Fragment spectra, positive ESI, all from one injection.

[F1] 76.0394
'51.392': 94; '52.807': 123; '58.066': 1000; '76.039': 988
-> The ion is C2H6NO2+. This scan alone may not settle the call. RT 12.6 min. Collision energy 53.

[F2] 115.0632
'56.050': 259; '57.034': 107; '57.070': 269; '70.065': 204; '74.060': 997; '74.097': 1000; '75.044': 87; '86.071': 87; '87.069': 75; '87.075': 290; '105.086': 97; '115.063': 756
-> Small ions: 75.044 C3H7O2+, 74.060 C3H8NO+, 70.065 C4H8N+, 57.070 C4H9+, 57.034 C3H5O+, 56.050 C3H6N+. Possible markers: 70.065 (proline immonium). The spectrum may be mixed. RT 12.8 min. Collision energy 53.

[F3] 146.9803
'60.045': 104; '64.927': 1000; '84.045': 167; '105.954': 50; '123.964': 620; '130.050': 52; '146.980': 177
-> Reads as inorganic or metal-containing ion. RT 12.8 min. Collision energy 53.

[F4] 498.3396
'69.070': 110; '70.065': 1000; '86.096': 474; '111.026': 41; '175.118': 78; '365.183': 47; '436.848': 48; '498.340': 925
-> C23H44N7O5+; most likely C23H43N7O5 as [M+H]+. No structure assigned. RT 12.8 min. Collision energy 53.
Chance of each structure for C23H43N7O5 [M+H]+: CCC(C)C(NC(=O)C1CCCN1C(=O)C(NC(=O)C(N)CCCNC(=N)N)C(C)CC)C(=O)O (in silico), p=13%; not listed, p=87%
Peak assignments: 69.070 = C5H9+; 70.065 = C4H8N+; 86.096 = C5H12N+; 175.118 = C6H15N4O2+; 498.340 = precursor

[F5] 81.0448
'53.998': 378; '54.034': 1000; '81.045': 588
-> Ion formula probably C4H5N2+. RT 12.6 min. Collision energy 53.
Chance of each structure for C4H4N2 [M+H]+: Pyrimidine, c1cncnc1, p=37%; Pyrazine, c1cnccn1, p=13%; Pyridazine, c1ccnnc1, p=4%; not listed, p=46%
Peak assignments: 54.034 = C3H4N+; 81.045 = precursor

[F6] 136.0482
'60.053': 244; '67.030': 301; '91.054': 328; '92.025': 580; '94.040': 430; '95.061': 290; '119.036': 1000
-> The ion is C4H7N3NaO+. This ion alone may not settle the call. RT 12.8 min. Collision energy 53.

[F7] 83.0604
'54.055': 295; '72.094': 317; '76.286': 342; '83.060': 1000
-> The ion is C4H7N2+. This scan alone may not settle the call. RT 12.6 min. Collision energy 53.

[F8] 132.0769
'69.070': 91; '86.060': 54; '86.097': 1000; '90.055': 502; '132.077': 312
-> The ion is C4H10N3O2+. Some main peaks are unassigned, so the spectrum may be mixed. The spectrum may be mixed. RT 12.7 min. Collision energy 53.

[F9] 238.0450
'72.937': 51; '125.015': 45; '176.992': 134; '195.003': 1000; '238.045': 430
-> [M+Na]+ of C5H14NO6P, probably glycerol-3-phosphoethanolamine, NCCOP(=O)(O)OCC(O)CO. Class: Glycerophospholipids. RT 12.7 min. Collision energy 53.
Chance of each structure for C5H14NO6P [M+Na]+: glycerol-3-phosphoethanolamine, NCCOP(=O)(O)OCC(O)CO, p=79%; not listed, p=21%
Peak assignments: 176.992 = C3H7NaO5P+; 195.003 = C3H9NaO6P+; 238.045 = precursor

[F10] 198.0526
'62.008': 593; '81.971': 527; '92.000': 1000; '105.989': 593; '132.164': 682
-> Ion formula probably C5H13NO5P+. This ion alone may not settle the call. Some main peaks are unassigned, so the spectrum may be mixed. RT 12.7 min. Collision energy 53.

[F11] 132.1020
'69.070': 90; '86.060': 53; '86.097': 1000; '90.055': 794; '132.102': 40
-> [M+H]+ of C6H13NO2; a weak lead is Leucine, CC(C)CC(N)C(=O)O or something close to it. Class: Carboxylic acids and derivatives. RT 12.7 min. Collision energy 53.
Chance of each structure for C6H13NO2 [M+H]+: Leucine, CC(C)CC(N)C(=O)O, p=55%; Isoleucine, CCC(C)C(N)C(=O)O, p=6%; not listed, p=39%
Peak assignments: 69.070 = C5H9+; 86.060 = C4H8NO+; 86.097 = C5H12N+; 90.055 = C3H8NO2+; 132.102 = precursor

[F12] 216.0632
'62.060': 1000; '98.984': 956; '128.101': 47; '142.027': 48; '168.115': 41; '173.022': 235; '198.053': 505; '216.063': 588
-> [M+H]+ of C5H14NO6P, probably glycerol-3-phosphoethanolamine, NCCOP(=O)(O)OCC(O)CO. Class: Glycerophospholipids. RT 12.7 min. Collision energy 53.
Chance of each structure for C5H14NO6P [M+H]+: glycerol-3-phosphoethanolamine, NCCOP(=O)(O)OCC(O)CO, p=87%; not listed, p=13%
Peak assignments: 62.060 = C2H8NO+; 98.984 = H4O4P+; 142.027 = C2H9NO4P+; 173.022 = C3H10O6P+; 198.053 = C5H13NO5P+; 216.063 = precursor

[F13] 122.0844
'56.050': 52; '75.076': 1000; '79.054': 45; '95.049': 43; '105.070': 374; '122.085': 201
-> Small ions: 56.050 C3H6N+. RT 12.7 min. Collision energy 53.

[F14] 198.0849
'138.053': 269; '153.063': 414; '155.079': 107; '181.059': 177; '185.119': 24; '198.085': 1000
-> [M+Na]+ of C6H13N3O3, probably Citrulline, NC(=O)NCCCC(N)C(=O)O. Class: Carboxylic acids and derivatives. RT 12.6 min. Collision energy 53.
Chance of each structure for C6H13N3O3 [M+Na]+: Citrulline, NC(=O)NCCCC(N)C(=O)O, p=89%; not listed, p=11%
Peak assignments: 138.053 = C5H9NNaO2+; 153.063 = C5H10N2NaO2+; 155.079 = C5H12N2NaO2+; 181.059 = C6H10N2NaO3+; 198.085 = precursor

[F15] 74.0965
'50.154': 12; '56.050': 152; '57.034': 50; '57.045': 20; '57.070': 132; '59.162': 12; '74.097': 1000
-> The ion is C4H12N+. RT 12.9 min. Collision energy 53.

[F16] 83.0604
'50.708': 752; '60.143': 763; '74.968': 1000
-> The ion is C4H7N2+. This scan alone may not settle the call. Some main peaks are unassigned, so the spectrum may be mixed. RT 12.6 min. Collision energy 53.

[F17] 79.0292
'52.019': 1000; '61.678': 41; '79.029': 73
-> C4H3N2+; most likely C4H2N2 as [M+H]+. No structure assigned. This scan alone may not settle the call. RT 12.5 min. Collision energy 53.
Chance of each structure for C4H2N2 [M+H]+: fumaronitrile, N#CC=CC#N, p=30%; C1=NC1=C1C=N1 (in silico), p=3%; not listed, p=67%
Peak assignments: 52.019 = C3H2N+; 79.029 = precursor

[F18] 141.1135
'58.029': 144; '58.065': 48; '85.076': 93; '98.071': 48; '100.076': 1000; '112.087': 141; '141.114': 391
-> The ion is C6H13N4+. RT 12.7 min. Collision energy 53.

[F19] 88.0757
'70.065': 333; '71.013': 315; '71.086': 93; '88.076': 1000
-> The ion is C4H10NO+. This scan alone may not settle the call. The spectrum may be mixed. RT 12.5 min. Collision energy 53.

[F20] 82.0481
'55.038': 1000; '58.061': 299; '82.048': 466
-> The ion is C4H5N2+. What was isolated is the M+1 isotope of that ion. RT 12.8 min. Collision energy 53.

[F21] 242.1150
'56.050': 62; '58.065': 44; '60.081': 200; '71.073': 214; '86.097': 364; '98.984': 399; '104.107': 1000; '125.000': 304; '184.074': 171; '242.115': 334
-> C8H21NO5P+; most likely C8H21NO5P as [M]+. No structure assigned. RT 12.7 min. Collision energy 53.
Chance of each structure: C[N+](C)(C)CCOP(=O)(O)OCCCO as [M]+, p=30%; CC(O)COP(=O)([O-])OCC[N+](C)(C)C as [M+H]+ (in silico), p=9%; not listed, p=61%
Peak assignments: 56.050 = C3H6N+; 58.065 = C3H8N+; 60.081 = C3H10N+; 86.097 = C5H12N+; 98.984 = H4O4P+; 104.107 = C5H14NO+; 125.000 = C2H6O4P+; 184.074 = C5H15NO4P+; 242.115 = precursor

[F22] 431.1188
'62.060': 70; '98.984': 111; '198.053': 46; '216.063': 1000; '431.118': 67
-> Ion formula probably C10H29N2O12P2+. Class: Glycerophospholipids. RT 12.7 min. Collision energy 53.
Peak assignments: 62.060 = C2H8NO+; 98.984 = H4O4P+; 198.053 = C5H13NO5P+; 216.063 = C5H15NO6P+; 431.118 = precursor

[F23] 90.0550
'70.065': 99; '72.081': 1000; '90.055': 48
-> Ion formula probably C3H8NO2+. Possibly formed in the source. Some main peaks are unassigned, so the spectrum may be mixed. RT 12.7 min. Collision energy 53.

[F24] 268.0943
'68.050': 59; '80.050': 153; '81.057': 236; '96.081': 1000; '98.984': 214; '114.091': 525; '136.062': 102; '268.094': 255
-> Tentative formulas, best first: C9H19NO6P+ (score 0.78, explains 86%); C14H13F3NO+ (score 0.09, explains 77%). The first would be C9H18NO6P as [M+H]+. Assuming C9H19NO6P+: fragments: 114.091 C6H12NO+, 98.984 H4O4P+, 96.081 C6H10N+, 80.050 C5H6N+, 68.050 C4H6N+. RT 12.8 min. Collision energy 53.

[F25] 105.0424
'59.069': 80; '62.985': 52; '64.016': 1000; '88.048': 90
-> Ion formula probably C4H6N2Na+. This ion alone may not settle the call. RT 12.6 min. Collision energy 53.
Peak assignments: 64.016 = C2H3NNa+

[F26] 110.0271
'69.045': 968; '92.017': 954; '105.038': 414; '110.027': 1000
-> The ion is C2H8NO2S+. RT 12.5 min. Collision energy 53.

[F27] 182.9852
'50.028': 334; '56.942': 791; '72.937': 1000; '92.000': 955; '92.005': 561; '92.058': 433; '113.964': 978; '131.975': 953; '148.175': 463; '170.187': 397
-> Reads as inorganic or metal-containing ion. RT 12.6 min. Collision energy 53.

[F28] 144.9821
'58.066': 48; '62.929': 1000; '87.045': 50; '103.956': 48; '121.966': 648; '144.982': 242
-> Reads as inorganic or metal-containing ion. RT 12.8 min. Collision energy 53.

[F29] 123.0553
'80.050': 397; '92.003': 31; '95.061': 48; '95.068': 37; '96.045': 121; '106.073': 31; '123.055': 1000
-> [M+H]+ of C6H6N2O, probably Nicotinamide, NC(=O)c1cccnc1. Class: Pyridines and derivatives. RT 12.7 min. Collision energy 53.
Chance of each structure for C6H6N2O [M+H]+: Nicotinamide, NC(=O)c1cccnc1, p=88%; Isonicotinamide, NC(=O)c1ccncc1, p=4%; not listed, p=8%
Peak assignments: 80.050 = C5H6N+; 95.061 = C5H7N2+; 96.045 = C5H6NO+; 123.055 = precursor

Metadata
Species: Mus musculus
MS platform: Thermo Q Exactive Orbitrap
Preparation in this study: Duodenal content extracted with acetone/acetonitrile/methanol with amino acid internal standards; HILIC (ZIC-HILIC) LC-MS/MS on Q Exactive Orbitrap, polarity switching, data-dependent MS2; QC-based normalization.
Dose: 3 µg per mouse
Treatment: intracerebroventricular leptin
Time: 4 h after injection
Material: duodenum intestinal content
This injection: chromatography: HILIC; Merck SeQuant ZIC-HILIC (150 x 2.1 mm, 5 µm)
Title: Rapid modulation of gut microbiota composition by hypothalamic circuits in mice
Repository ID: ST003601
